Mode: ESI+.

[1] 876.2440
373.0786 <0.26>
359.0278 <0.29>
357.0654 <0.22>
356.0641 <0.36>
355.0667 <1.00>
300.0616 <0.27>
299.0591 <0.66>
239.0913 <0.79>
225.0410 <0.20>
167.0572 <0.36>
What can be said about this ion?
Likely siloxane background ion. RT = 720 s

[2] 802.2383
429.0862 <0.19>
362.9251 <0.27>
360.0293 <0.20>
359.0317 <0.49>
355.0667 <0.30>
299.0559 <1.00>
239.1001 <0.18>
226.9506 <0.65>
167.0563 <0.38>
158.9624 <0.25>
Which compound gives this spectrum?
Tentative composition C34H44NO21+. RT = 663 s

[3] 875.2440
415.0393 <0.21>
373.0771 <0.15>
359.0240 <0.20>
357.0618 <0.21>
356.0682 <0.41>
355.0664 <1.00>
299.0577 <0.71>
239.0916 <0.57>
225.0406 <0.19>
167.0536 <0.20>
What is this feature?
Likely siloxane background ion. RT = 721 s

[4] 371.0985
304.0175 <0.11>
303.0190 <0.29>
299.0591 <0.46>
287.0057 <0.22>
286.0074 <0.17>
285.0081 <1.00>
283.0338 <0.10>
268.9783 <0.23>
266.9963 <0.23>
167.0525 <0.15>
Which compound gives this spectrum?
Likely siloxane background ion. RT = 489 s

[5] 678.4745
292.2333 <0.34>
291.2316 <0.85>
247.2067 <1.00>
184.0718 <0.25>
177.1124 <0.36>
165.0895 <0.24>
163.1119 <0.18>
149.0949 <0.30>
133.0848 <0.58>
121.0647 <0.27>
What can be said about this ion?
[M+NH4]+ of C35H64O11; a weak lead is CCCCCCCCCc1ccc(OCCOCCOCCOCCOCCOCCOCCOCCOCCOCCO)cc1 or something close to it. This scan alone may not settle the call. RT = 393 s.
Possible structures for C35H64O11 [M+NH4]+ (probability): CCCCCCCCCc1ccc(OCCOCCOCCOCCOCCOCCOCCOCCOCCOCCO)cc1: 0.37 | CCCCCCCCCc1ccccc1OCCOCCOCCOCCOCCOCCOCCOCCOCCOCCO: 0.07 | other: 0.56

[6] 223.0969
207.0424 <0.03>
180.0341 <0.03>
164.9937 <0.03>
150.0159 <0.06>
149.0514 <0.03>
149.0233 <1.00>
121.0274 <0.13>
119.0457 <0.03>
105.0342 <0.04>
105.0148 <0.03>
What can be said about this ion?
Likely formula C12H14O4 ([M+H]+, ion C12H15O4+). RT = 775 s.
Possible structures for C12H14O4 [M+H]+ (probability): Diethyl phthalate, CCOC(=O)c1ccccc1C(=O)OCC: 0.34 | Monobutyl phthalate, CCCCOC(=O)c1ccccc1C(=O)O: 0.08 | other: 0.58

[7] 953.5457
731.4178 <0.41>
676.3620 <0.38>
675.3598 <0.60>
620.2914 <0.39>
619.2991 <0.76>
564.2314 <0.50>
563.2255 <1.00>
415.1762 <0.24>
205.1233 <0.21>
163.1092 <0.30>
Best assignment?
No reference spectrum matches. Formula: undetermined. RT = 564 s

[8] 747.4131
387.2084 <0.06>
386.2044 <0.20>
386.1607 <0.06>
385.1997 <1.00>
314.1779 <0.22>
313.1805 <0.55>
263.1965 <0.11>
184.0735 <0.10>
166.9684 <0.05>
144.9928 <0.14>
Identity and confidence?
Fragment formulas: 263.1965 C15H28NaO2+, 144.9928 C3H6NaO3S+. Tentative composition C36H68NaO10S2+. RT = 369 s

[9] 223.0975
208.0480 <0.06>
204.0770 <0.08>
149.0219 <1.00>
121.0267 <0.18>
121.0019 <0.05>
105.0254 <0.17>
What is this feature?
Tentative composition C12H15O4+. Class: Benzene and substituted derivatives. RT = 841 s.
Possible structures for C12H14O4 [M+H]+ (probability): Diethyl phthalate, CCOC(=O)c1ccccc1C(=O)OCC: 0.48 | other: 0.52

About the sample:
Source given for the study: animalia
Instrument: maXis
Preparation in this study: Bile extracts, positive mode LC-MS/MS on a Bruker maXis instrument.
Method: positive mode LC-MS/MS, maXis
Material: bile
Data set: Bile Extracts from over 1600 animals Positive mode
Keywords: Bile Acids, Animals, Bile Salts
